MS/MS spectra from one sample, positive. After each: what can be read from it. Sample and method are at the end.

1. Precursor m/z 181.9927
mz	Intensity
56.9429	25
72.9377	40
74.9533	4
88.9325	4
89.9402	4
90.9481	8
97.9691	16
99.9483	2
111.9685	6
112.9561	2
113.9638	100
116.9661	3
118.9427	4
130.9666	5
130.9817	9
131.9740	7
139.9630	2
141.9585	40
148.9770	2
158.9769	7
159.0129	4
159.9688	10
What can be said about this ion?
Reads as inorganic or metal-containing ion. Confidence 0.80. RT 43 s.

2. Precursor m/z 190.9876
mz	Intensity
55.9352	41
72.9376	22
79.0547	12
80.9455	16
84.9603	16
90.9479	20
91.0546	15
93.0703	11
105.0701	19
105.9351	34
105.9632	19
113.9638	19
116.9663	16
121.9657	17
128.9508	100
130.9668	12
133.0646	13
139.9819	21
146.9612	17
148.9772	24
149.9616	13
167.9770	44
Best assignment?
Reads as inorganic or metal-containing ion. Confidence 0.80. RT 42 s.

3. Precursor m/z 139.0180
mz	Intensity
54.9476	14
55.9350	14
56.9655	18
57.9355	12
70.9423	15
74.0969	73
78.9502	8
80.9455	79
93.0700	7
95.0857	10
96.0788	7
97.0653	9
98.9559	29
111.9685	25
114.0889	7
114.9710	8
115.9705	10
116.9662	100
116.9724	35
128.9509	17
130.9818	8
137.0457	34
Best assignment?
Reads as inorganic or metal-containing ion. Confidence 0.80. RT 40 s.

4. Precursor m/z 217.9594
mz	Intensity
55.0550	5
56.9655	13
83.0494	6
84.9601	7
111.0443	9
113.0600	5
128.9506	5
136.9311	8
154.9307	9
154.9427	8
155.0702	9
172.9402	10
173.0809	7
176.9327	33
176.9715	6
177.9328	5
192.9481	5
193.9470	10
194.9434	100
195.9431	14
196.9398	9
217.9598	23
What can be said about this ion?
Reads as inorganic or metal-containing ion. Confidence 0.80. RT 43 s.

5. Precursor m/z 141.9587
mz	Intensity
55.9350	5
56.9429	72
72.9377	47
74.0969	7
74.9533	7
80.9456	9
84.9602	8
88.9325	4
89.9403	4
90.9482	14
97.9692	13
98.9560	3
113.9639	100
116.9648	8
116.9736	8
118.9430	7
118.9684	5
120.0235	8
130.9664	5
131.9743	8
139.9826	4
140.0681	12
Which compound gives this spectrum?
Likely iron adduct ion: FeC3H4NO2+. Confidence 0.97. RT 41 s.

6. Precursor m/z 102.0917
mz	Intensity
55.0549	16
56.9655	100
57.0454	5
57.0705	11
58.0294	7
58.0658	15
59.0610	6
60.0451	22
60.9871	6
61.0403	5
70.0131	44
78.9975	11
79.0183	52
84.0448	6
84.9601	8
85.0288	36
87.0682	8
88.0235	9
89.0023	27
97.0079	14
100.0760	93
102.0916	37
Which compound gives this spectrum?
Best ion formula, uncertain: C5H12NO+. Much of the strong signal is not assigned to this ion. RT 40 s.

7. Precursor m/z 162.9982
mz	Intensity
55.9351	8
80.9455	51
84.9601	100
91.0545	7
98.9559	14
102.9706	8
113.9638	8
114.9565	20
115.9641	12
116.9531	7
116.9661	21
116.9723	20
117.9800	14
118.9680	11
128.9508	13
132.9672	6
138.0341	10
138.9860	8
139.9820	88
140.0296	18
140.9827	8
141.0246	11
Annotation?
Reads as inorganic or metal-containing ion. Confidence 0.80. RT 42 s.

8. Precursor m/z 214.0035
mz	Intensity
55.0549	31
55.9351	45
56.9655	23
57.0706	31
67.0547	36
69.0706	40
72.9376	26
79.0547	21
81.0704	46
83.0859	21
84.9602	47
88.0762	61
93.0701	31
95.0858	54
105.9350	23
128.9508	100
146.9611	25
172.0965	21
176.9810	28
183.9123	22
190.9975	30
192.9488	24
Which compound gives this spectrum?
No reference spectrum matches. No confident formula. Neutral losses: C5H7NO3 to 84.9602. RT 42 s.

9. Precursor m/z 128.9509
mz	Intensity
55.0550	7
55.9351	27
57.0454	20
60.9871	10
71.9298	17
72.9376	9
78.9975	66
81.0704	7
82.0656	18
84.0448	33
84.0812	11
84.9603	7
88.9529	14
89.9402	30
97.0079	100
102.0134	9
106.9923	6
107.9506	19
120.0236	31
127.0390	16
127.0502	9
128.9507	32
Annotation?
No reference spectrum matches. No confident formula. RT 43 s.

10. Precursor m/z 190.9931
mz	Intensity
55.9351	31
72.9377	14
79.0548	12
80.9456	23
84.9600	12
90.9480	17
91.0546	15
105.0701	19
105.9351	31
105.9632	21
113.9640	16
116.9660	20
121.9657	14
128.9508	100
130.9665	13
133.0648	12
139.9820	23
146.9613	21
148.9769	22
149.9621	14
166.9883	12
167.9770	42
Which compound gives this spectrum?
Reads as inorganic or metal-containing ion. Confidence 0.80. RT 43 s.

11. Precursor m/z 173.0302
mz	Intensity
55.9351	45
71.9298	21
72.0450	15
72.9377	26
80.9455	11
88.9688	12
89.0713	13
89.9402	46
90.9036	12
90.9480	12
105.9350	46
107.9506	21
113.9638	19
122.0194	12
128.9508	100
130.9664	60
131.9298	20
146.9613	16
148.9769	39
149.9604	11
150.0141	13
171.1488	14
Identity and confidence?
Reads as inorganic or metal-containing ion. Confidence 0.80. RT 40 s.

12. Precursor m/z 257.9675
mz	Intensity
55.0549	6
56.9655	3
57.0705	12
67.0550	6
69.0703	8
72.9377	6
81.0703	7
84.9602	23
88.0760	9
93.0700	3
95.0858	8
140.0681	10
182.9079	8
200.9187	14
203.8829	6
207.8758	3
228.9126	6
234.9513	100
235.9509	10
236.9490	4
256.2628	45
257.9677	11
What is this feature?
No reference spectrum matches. No confident formula. Fragments with one fitting formula: 57.0705 C4H9+, 55.0549 C4H7+. RT 40 s.

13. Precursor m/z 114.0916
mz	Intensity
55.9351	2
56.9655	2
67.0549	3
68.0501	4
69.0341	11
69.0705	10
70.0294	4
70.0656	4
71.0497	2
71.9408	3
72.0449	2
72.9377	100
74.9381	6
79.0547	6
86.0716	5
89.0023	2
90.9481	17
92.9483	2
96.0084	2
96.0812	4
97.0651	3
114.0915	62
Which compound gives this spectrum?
Best ion formula, uncertain: C6H12NO+. RT 43 s.

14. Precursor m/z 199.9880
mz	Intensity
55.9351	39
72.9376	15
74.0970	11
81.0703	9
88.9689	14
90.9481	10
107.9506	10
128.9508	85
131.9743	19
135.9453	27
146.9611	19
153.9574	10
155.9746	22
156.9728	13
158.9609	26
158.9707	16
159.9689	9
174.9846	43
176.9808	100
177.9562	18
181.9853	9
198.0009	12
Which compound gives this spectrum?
Reads as inorganic or metal-containing ion. Confidence 0.80. RT 40 s.

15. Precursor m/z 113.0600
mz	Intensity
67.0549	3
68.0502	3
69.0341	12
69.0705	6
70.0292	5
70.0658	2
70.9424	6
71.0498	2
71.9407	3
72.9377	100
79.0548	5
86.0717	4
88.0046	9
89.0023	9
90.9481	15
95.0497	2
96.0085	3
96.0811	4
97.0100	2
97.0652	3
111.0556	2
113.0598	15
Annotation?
Best ion formula, uncertain: C6H9O2+. Possibly formed in the source. Much of the strong signal is not assigned to this ion. RT 43 s.

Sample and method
Sample origin: Mus musculus
Mass spectrometer: Q Exactive
Material: heart slices
Latitude and longitude as deposited: 35.19 N, 97.44 W
Extract: methanol-water (1:1)
Method: C8 column, positive mode, Q Exactive
Data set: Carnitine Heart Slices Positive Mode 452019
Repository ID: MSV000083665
